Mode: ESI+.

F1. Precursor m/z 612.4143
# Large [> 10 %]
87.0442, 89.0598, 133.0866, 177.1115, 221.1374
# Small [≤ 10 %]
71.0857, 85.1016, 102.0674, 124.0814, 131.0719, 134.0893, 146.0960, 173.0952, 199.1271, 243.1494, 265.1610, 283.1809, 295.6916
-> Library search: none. No formula scored well. By mass alone: 146.0960 C10H12N+, 133.0866 C6H13O3+, 89.0598 C4H9O2+, 87.0442 C4H7O2+, 85.1016 C6H13+, 71.0857 C5H11+. Often a marker: 133.0866 (polyethylene glycol unit), 89.0598 (polyethylene glycol unit); isomers are possible. Observed at 573 s.

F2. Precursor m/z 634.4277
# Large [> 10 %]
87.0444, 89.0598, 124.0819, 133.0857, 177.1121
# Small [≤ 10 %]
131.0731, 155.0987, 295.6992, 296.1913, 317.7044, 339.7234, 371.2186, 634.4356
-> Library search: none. No formula scored well. By mass alone: 89.0598 C4H9O2+, 87.0444 C4H7O2+. Often a marker: 89.0598 (polyethylene glycol unit); isomers are possible. Observed at 573 s.

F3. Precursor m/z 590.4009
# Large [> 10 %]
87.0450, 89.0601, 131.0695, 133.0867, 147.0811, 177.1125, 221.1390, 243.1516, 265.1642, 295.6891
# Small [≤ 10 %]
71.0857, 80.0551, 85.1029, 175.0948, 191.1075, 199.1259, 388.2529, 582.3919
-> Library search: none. No formula scored well. By mass alone: 133.0867 C6H13O3+, 89.0601 C4H9O2+, 87.0450 C4H7O2+, 71.0857 C5H11+. Often a marker: 133.0867 (polyethylene glycol unit), 89.0601 (polyethylene glycol unit); isomers are possible. Observed at 574 s.

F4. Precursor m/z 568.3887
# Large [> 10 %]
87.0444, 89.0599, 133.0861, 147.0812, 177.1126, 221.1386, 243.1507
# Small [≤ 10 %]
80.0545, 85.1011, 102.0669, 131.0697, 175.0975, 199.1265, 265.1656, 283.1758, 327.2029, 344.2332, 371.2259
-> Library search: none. No formula scored well. By mass alone: 89.0599 C4H9O2+, 87.0444 C4H7O2+, 85.1011 C6H13+. Often a marker: 89.0599 (polyethylene glycol unit); isomers are possible. Observed at 575 s.

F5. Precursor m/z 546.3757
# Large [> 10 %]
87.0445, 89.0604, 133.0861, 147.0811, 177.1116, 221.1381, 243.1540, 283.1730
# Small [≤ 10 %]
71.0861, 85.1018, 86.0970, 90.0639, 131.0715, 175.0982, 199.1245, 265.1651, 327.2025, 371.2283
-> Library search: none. No formula scored well. By mass alone: 89.0604 C4H9O2+, 87.0445 C4H7O2+, 86.0970 C5H12N+, 85.1018 C6H13+, 71.0861 C5H11+. Often a marker: 89.0604 (polyethylene glycol unit); isomers are possible. Observed at 575 s.

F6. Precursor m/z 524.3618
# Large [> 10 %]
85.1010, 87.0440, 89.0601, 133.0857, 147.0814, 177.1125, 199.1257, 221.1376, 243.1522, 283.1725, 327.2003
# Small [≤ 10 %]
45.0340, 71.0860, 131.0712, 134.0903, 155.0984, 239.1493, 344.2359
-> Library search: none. No formula scored well. By mass alone: 131.0712 C6H11O3+, 89.0601 C4H9O2+, 87.0440 C4H7O2+, 85.1010 C6H13+, 71.0860 C5H11+, 45.0340 C2H5O+. Often a marker: 89.0601 (polyethylene glycol unit); isomers are possible. Observed at 576 s.

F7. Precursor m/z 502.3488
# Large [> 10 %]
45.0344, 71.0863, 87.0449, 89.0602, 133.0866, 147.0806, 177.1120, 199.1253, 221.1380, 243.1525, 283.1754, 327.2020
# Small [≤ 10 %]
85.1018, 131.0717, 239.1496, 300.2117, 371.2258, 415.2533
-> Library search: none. No formula scored well. By mass alone: 133.0866 C6H13O3+, 89.0602 C4H9O2+, 87.0449 C4H7O2+, 85.1018 C6H13+, 71.0863 C5H11+, 45.0344 C2H5O+. Often a marker: 133.0866 (polyethylene glycol unit), 89.0602 (polyethylene glycol unit); isomers are possible. Observed at 577 s.

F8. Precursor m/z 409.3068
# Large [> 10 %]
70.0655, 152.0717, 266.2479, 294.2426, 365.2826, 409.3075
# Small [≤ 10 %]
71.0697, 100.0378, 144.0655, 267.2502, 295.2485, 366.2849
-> Ion C23H41N2O4+, likely [M+H]+ of C23H40N2O4; structure open. Observed at 577 s.
Peak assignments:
- 409.3075: C23H41N2O4+ precursor
- 294.2426: C18H32NO2+
- 266.2479: C17H32NO+
- 152.0717: C8H10NO2+
- 70.0655: C4H8N+
Chance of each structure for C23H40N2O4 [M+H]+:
- CCCCCCCCCCCCC(=O)N1CCCC1C(=O)N1CCCC1C(=O)O (in silico) 11%
- CCC(C)CCCCCCCCC(=O)N1CCCC1C(=O)N1CCCC1C(=O)O (in silico) 7%
- none of these 82%

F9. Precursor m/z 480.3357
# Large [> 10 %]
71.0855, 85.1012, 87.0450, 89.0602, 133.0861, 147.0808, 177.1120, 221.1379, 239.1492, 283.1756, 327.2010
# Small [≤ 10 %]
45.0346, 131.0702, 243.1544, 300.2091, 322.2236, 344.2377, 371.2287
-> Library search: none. No formula scored well. By mass alone: 89.0602 C4H9O2+, 87.0450 C4H7O2+, 85.1012 C6H13+, 71.0855 C5H11+. Often a marker: 89.0602 (polyethylene glycol unit); isomers are possible. Observed at 577 s.

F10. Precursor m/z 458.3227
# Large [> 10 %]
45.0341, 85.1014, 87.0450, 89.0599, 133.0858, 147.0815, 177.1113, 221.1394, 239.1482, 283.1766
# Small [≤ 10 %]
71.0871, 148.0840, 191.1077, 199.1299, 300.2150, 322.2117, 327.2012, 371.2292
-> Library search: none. Ranked ion formulas (unconfirmed): C23H44N3O6+ 0.14. By mass alone: 89.0599 C4H9O2+, 87.0450 C4H7O2+, 85.1014 C6H13+, 45.0341 C2H5O+. Often a marker: 89.0599 (polyethylene glycol unit); isomers are possible. Observed at 578 s.

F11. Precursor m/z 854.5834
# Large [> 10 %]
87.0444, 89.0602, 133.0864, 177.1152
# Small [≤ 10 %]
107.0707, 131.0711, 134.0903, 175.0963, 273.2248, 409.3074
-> Tentatively CCCCCCCCCc1ccc(OCCOCCOCCOCCOCCOCCOCCOCCOCCOCCOCCOCCOCCOCCO)cc1 or a related isomer (C43H80O15, [M+NH4]+). This scan alone may not settle the call. Observed at 580 s.
Peak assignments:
- 177.1152: C11H15NO+•
- 133.0864: C6H13O3+
- 131.0711: C6H11O3+
- 107.0707: C4H11O3+
- 89.0602: C4H9O2+
- 87.0444: C4H7O2+
Chance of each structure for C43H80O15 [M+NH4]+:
- CCCCCCCCCc1ccc(OCCOCCOCCOCCOCCOCCOCCOCCOCCOCCOCCOCCOCCOCCO)cc1 27%
- CCC(C)CCC(CC)c1ccc(OCCOCCOCCOCCOCCOCCOCCOCCOCCOCCOCCOCCOCCOCCO)cc1 5%
- CCCCCCC(C)(C)c1ccc(OCCOCCOCCOCCOCCOCCOCCOCCOCCOCCOCCOCCOCCOCCO)cc1 3%
- none of these 65%

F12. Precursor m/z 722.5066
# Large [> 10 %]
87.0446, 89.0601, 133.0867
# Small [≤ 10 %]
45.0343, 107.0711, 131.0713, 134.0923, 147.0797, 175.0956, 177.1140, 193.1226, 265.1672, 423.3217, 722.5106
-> Ion C37H72NO12+, likely [M+NH4]+ of C37H68O12; structure open. Observed at 581 s.
Peak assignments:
- 722.5106: C37H72NO12+ precursor
- 175.0956: C8H15O4+
- 133.0867: C6H13O3+
- 131.0713: C6H11O3+
- 107.0711: C4H11O3+
- 89.0601: C4H9O2+
- 87.0446: C4H7O2+
- 45.0343: C2H5O+
Chance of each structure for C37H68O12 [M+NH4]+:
- CCCCCCCCCc1ccc(OCCOCCOCCOCCOCCOCCOCCOCCOCCOCCOCCO)cc1 50%
- none of these 50%

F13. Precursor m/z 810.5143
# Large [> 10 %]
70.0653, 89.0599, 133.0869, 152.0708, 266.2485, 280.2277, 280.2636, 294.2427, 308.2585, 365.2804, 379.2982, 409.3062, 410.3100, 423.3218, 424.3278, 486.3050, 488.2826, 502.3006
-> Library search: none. No formula scored well. By mass alone: 133.0869 C6H13O3+, 89.0599 C4H9O2+, 70.0653 C4H8N+. Often a marker: 89.0599 (polyethylene glycol unit), 70.0653 (proline immonium); isomers are possible. Observed at 583 s.

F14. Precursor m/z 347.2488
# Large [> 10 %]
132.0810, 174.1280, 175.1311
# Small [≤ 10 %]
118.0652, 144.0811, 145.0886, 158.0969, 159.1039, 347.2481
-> The ion at 174.1280 would be the monomer if this is a proton-bound dimer. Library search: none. Ranked ion formulas (unconfirmed): C24H31N2+ 0.87. Assuming C24H31N2+: fragment formulas: 174.1280 C12H16N+, 158.0969 C11H12N+, 144.0811 C10H10N+, 132.0810 C9H10N+, 118.0652 C8H8N+. Observed at 584 s.

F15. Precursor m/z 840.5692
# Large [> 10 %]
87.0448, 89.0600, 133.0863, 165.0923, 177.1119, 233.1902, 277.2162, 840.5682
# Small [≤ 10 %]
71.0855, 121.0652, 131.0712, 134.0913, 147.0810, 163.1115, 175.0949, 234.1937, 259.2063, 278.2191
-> Ion C42H82NO15+, likely [M+NH4]+ of C42H78O15; structure open. Observed at 589 s.
Peak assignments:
- 840.5682: C42H82NO15+ precursor
- 277.2162: C18H29O2+
- 259.2063: C18H27O+
- 233.1902: C16H25O+
- 177.1119: C8H17O4+
- 147.0810: C10H11O+
- 133.0863: C6H13O3+
- 131.0712: C6H11O3+
- 121.0652: C8H9O+
- 89.0600: C4H9O2+
- 87.0448: C4H7O2+
- 71.0855: C5H11+
Chance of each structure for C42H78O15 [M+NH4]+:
- Triton X-100.14, CC(C)(C)CC(C)(C)c1ccc(OCCOCCOCCOCCOCCOCCOCCOCCOCCOCCOCCOCCOCCOCCO)cc1 30%
- CCCCCCCCc1ccc(OCCOCCOCCOCCOCCOCCOCCOCCOCCOCCOCCOCCOCCOCCO)cc1 15%
- none of these 55%

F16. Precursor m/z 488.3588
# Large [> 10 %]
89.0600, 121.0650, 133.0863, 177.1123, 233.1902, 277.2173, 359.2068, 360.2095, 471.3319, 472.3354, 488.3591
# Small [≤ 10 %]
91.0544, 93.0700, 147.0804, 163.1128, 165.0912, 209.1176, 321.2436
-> [M+NH4]+ of C26H46O7, probably CC(C)(C)CC(C)(C)c1ccc(OCCOCCOCCOCCOCCOCCO)cc1. Observed at 594 s.
Peak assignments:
- 488.3591: C26H50NO7+ precursor
- 471.3319: C26H47O7+ (loss of NH3)
- 359.2068: C18H31O7+ from *c1ccc(OCCOCCOCCOCCOCCOCCO)cc1
- 233.1902: C16H25O+ from *CCOc1ccc(C(C)(C)CC(C)(C)C)cc1
- 209.1176: C12H17O3+
- 165.0912: C10H13O2+
- 147.0804: C10H11O+
- 121.0650: C8H9O+
Chance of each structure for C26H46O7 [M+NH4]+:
- CC(C)(C)CC(C)(C)c1ccc(OCCOCCOCCOCCOCCOCCO)cc1 77%
- none of these 23%

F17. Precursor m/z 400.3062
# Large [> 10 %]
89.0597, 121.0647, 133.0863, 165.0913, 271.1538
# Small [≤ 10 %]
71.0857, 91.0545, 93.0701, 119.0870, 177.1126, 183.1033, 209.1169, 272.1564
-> [M+NH4]+ of C22H38O5, probably Triton X-45(n=4), CC(C)(C)CC(C)(C)c1ccc(OCCOCCOCCOCCO)cc1. Likely class: Benzene and substituted derivatives. Observed at 595 s.
Peak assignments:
- 271.1538: C14H23O5+ from *c1ccc(OCCOCCOCCOCCO)cc1
- 209.1169: C12H17O3+
- 165.0913: C10H13O2+
- 121.0647: C8H9O+
- 93.0701: C7H9+
- 91.0545: C7H7+
- 71.0857: C5H11+ from *CC(C)(C)C
Chance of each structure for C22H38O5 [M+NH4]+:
- Triton X-45(n=4), CC(C)(C)CC(C)(C)c1ccc(OCCOCCOCCOCCO)cc1 77%
- none of these 23%

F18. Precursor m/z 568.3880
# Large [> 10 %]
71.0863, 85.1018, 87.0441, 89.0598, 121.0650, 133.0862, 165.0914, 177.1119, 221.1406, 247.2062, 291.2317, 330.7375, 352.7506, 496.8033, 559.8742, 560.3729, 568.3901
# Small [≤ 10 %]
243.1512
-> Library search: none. No formula scored well. By mass alone: 89.0598 C4H9O2+, 87.0441 C4H7O2+, 85.1018 C6H13+, 71.0863 C5H11+. Often a marker: 89.0598 (polyethylene glycol unit); isomers are possible. Observed at 601 s.

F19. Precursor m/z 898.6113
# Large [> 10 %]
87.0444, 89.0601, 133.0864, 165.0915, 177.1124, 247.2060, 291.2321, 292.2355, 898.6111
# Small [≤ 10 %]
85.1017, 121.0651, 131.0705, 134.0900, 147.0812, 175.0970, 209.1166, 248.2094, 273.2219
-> Tentatively CCCCCCCCCc1ccc(OCCOCCOCCOCCOCCOCCOCCOCCOCCOCCOCCOCCOCCOCCOCCO)cc1 or a related isomer (C45H84O16, [M+NH4]+). Observed at 606 s.
Peak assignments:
- 898.6111: C45H88NO16+ precursor
- 291.2321: C19H31O2+
- 273.2219: C19H29O+
- 247.2060: C17H27O+
- 209.1166: C12H17O3+
- 177.1124: C8H17O4+
- 175.0970: C8H15O4+
- 165.0915: C10H13O2+
- 147.0812: C10H11O+
- 133.0864: C6H13O3+
- 131.0705: C6H11O3+
- 121.0651: C8H9O+
- 89.0601: C4H9O2+
- 87.0444: C4H7O2+
- 85.1017: C6H13+
Chance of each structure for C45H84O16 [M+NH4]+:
- CCCCCCCCCc1ccc(OCCOCCOCCOCCOCCOCCOCCOCCOCCOCCOCCOCCOCCOCCOCCO)cc1 39%
- CCC(C)CCC(CC)c1ccc(OCCOCCOCCOCCOCCOCCOCCOCCOCCOCCOCCOCCOCCOCCOCCO)cc1 4%
- none of these 57%

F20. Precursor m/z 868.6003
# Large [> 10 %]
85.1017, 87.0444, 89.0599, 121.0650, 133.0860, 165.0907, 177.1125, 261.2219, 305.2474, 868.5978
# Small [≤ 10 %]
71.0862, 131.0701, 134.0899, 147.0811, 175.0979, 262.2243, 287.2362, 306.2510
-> Tentative composition C44H86NO15+. Observed at 619 s.
Peak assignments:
- 868.5978: C44H86NO15+ precursor
- 305.2474: C20H33O2+
- 287.2362: C20H31O+
- 261.2219: C18H29O+
- 177.1125: C8H17O4+
- 165.0907: C10H13O2+
- 147.0811: C10H11O+
- 133.0860: C6H13O3+
- 131.0701: C6H11O3+
- 121.0650: C8H9O+
- 89.0599: C4H9O2+
- 87.0444: C4H7O2+
- 85.1017: C6H13+
Chance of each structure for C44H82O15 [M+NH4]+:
- CCCCCCCCCCc1ccc(OCCOCCOCCOCCOCCOCCOCCOCCOCCOCCOCCOCCOCCOCCO)cc1 (in silico) 22%
- none of these 78%

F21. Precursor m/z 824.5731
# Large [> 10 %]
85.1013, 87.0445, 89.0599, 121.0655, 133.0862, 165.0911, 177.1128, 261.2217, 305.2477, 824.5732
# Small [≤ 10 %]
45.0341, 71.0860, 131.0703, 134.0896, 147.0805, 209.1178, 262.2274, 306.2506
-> Ion C42H82NO14+, likely [M+NH4]+ of C42H78O14; structure open. Observed at 619 s.
Peak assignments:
- 824.5732: C42H82NO14+ precursor
- 305.2477: C20H33O2+
- 261.2217: C18H29O+
- 209.1178: C12H17O3+
- 177.1128: C8H17O4+
- 165.0911: C10H13O2+
- 147.0805: C10H11O+
- 133.0862: C6H13O3+
- 131.0703: C6H11O3+
- 121.0655: C8H9O+
- 89.0599: C4H9O2+
- 87.0445: C4H7O2+
- 85.1013: C6H13+
Chance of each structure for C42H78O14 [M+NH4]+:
- CCCCCCCCCCc1ccc(OCCOCCOCCOCCOCCOCCOCCOCCOCCOCCOCCOCCOCCO)cc1 (in silico) 19%
- none of these 81%

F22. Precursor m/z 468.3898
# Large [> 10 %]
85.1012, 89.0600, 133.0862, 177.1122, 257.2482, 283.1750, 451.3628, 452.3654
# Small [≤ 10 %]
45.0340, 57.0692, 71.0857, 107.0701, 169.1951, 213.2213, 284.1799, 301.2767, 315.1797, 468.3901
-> Tentatively Hexaethylene glycol monododecyl ether, CCCCCCCCCCCCOCCOCCOCCOCCOCCOCCO or a related isomer (C24H50O7, [M+NH4]+). Observed at 630 s.
Peak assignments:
- 468.3901: C24H54NO7+ precursor
- 451.3628: C24H51O7+ (loss of NH3)
- 283.1750: C12H27O7+
- 257.2482: C16H33O2+
- 213.2213: C14H29O+
- 169.1951: C12H25+
- 107.0701: C4H11O3+
- 85.1012: C6H13+
- 71.0857: C5H11+
- 57.0692: C4H9+
Chance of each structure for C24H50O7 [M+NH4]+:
- Hexaethylene glycol monododecyl ether, CCCCCCCCCCCCOCCOCCOCCOCCOCCOCCO 70%
- none of these 30%

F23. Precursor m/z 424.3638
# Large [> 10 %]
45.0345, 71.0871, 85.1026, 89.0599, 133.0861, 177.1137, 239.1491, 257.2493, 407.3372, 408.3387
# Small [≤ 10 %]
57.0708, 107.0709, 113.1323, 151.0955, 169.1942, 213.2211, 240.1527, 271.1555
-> Likely Laureth-5, CCCCCCCCCCCCOCCOCCOCCOCCOCCO or a close isomer (C22H46O6, [M+NH4]+). Observed at 631 s.
Peak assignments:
- 407.3372: C22H47O6+ (loss of NH3)
- 239.1491: C10H23O6+
- 213.2211: C14H29O+
- 169.1942: C12H25+
- 151.0955: C6H15O4+
- 113.1323: C8H17+
- 107.0709: C4H11O3+
- 57.0708: C4H9+
- 45.0345: C2H5O+
Chance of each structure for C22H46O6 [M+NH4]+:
- Laureth-5, CCCCCCCCCCCCOCCOCCOCCOCCOCCO 79%
- none of these 21%

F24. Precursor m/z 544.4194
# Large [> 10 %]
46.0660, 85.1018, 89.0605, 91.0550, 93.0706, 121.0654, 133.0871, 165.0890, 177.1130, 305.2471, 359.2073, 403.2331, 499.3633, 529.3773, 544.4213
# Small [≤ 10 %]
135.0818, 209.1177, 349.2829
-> Tentative composition C30H58NO7+. The call may need more than this one scan. Observed at 632 s.
Peak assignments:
- 544.4213: C30H58NO7+ precursor
- 499.3633: C28H51O7+ (loss of C2H7N)
- 359.2073: C18H31O7+
- 209.1177: C12H17O3+
- 121.0654: C8H9O+
- 93.0706: C7H9+
- 91.0550: C7H7+
- 85.1018: C6H13+

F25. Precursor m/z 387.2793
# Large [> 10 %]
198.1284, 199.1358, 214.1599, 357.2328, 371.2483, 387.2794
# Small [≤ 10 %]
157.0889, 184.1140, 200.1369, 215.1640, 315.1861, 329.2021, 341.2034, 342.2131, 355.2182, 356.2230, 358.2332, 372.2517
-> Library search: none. Ranked ion formulas (unconfirmed): C27H35N2+ 0.86. Assuming C27H35N2+: assigned ions: 371.2483 C26H31N2+, 357.2328 C25H29N2+, 329.2021 C23H25N2+, 214.1599 C15H20N+, 198.1284 C14H16N+. Observed at 637 s.

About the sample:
Organism: Streptomyces sp. BRA-346
Acquired on: ESI-qQTOF Impact II
Study design: Streptomyces sp. BRA-346 was grown in four culture media (A1, TSB, TSBY, ISP2) to compare secondary metabolite production. Ethyl acetate extracts were analysed by UPLC-MS/MS, with medium-only controls and DMSO blanks. A1 was grown in two independent batches (C3 and C5).
Medium: ISP2
Method: positive mode UPLC-MS/MS
Extract: ethyl acetate crude extract
Title: Streptomyces sp. BRA-346 CultureMediaVariation
MassIVE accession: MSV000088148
